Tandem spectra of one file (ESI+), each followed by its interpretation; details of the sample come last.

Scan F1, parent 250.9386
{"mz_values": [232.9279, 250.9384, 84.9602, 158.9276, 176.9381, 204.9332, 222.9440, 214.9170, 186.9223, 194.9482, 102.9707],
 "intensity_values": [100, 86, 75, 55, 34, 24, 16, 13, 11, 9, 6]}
Reads as inorganic or metal-containing ion. RT = 44 s

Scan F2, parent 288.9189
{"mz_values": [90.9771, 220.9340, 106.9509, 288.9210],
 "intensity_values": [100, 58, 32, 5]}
Reads as inorganic or metal-containing ion. RT = 46 s

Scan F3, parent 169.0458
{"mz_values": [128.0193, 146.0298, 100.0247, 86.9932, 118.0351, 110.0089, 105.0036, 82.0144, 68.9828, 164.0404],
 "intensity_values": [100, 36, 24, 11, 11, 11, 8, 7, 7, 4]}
Reads as magnesium adduct ion (MgC5H9N2O3+). RT = 45 s

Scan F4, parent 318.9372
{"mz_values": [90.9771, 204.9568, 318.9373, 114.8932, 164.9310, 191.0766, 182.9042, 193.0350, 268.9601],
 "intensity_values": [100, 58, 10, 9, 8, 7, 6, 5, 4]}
Reads as inorganic or metal-containing ion. RT = 46 s

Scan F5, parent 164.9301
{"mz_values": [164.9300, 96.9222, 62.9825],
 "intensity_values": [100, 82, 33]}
Reads as inorganic or metal-containing ion. A better scan would help confirm this. RT = 48 s

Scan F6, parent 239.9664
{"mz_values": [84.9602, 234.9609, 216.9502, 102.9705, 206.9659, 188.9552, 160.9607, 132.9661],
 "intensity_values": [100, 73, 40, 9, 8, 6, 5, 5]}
Reads as inorganic or metal-containing ion. RT = 44 s

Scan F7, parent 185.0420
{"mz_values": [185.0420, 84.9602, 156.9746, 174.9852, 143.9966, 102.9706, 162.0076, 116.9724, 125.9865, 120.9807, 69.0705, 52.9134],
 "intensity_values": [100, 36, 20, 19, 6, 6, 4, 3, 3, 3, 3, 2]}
Tentative composition C6H10NaO5+. This ion alone may not settle the call. RT = 46 s

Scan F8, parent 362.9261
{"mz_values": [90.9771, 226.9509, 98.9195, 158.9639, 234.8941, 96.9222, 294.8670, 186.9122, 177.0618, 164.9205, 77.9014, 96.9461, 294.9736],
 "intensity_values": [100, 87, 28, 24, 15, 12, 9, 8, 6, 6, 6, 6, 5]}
Reads as inorganic or metal-containing ion. RT = 47 s

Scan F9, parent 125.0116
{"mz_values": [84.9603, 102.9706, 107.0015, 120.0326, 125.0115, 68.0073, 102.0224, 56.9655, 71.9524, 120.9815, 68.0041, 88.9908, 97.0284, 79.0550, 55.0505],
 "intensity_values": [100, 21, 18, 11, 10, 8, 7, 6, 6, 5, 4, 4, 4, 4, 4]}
Reads as inorganic or metal-containing ion. RT = 46 s

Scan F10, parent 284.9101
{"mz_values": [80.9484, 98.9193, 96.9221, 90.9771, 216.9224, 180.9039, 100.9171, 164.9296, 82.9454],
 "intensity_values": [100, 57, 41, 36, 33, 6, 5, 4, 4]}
Reads as inorganic or metal-containing ion. RT = 48 s

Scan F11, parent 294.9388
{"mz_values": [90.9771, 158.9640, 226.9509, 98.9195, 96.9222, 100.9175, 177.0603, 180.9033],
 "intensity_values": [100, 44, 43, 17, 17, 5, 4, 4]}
Reads as inorganic or metal-containing ion. RT = 47 s

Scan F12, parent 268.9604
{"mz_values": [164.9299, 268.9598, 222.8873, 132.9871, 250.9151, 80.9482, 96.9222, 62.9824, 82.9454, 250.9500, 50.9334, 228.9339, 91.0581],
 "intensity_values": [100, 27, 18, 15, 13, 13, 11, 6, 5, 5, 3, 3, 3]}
Reads as inorganic or metal-containing ion. RT = 46 s

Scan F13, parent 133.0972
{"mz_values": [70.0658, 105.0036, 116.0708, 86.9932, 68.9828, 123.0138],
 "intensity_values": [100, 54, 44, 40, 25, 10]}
[M+H]+ of C5H12N2O2, probably Ornithine, NCCCC(N)C(=O)O. Class: Carboxylic acids and derivatives. RT = 44 s.
Peak formulas, by exact mass: 70.0658 C4H8N+ (CH5NO2 lost) | 116.0708 C5H10NO2+ (NH3 lost)
Structure candidates for C5H12N2O2 [M+H]+, most likely first: Ornithine, NCCCC(N)C(=O)O 84% | none of these 16%

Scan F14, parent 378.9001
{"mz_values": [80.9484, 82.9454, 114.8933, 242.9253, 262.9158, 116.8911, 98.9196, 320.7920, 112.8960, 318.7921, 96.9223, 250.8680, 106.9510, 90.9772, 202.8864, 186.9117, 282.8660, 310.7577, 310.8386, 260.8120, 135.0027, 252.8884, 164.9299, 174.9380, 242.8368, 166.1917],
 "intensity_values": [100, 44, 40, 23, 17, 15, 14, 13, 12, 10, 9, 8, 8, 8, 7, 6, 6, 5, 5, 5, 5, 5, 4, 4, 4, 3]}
Reads as inorganic or metal-containing ion. RT = 48 s

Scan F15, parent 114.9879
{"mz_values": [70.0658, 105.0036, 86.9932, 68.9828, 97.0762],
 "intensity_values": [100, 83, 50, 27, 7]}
Reads as magnesium adduct ion (MgC2H3O4+). RT = 45 s

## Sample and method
Sample origin: Homo sapiens
Study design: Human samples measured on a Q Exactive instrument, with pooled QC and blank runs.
Method: Q Exactive
Project: data grenoble-08-06-2020-blabla
MassIVE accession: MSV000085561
